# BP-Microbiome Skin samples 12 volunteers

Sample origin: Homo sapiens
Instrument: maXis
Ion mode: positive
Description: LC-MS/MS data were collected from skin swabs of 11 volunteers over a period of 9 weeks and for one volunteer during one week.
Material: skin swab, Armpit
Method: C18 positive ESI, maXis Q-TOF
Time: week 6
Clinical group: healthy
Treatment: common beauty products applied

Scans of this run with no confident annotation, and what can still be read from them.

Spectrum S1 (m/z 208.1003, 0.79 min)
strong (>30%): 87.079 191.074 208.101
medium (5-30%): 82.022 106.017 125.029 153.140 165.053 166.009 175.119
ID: Mass differences fit NH3 to 191.074. Ranked ion formulas (unconfirmed): C8H18NO3S+ (36% of fragment height).

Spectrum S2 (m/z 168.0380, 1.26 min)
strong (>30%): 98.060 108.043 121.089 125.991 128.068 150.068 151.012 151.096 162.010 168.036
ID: Mass differences fit NH3 to 151.012, C3H6 to 125.991.

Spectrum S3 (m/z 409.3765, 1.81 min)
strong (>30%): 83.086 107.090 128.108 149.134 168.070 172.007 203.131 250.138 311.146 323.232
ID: By mass alone: 128.108 C7H14NO+, 83.086 C6H11+.

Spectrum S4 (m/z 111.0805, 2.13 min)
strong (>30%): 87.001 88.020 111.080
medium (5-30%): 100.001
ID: Ion formula probably C7H11O+.

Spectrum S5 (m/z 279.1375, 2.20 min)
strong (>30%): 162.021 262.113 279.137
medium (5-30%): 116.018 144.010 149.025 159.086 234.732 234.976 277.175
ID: Ion formula probably C11H23N2O4S+.

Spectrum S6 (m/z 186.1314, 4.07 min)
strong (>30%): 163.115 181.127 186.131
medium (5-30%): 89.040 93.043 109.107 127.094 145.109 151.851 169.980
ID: Unknown.

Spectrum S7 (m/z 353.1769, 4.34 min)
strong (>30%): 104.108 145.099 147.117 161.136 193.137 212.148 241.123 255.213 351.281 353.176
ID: Ion formula probably C19H29O4S+. This ion alone may not settle the call. Some main peaks are unassigned, so the spectrum may be mixed.

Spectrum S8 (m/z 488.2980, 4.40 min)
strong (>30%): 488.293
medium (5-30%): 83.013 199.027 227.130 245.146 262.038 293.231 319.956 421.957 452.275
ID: Ion formula C26H43NNaO6+; adduct and structure open. This ion alone may not settle the call.
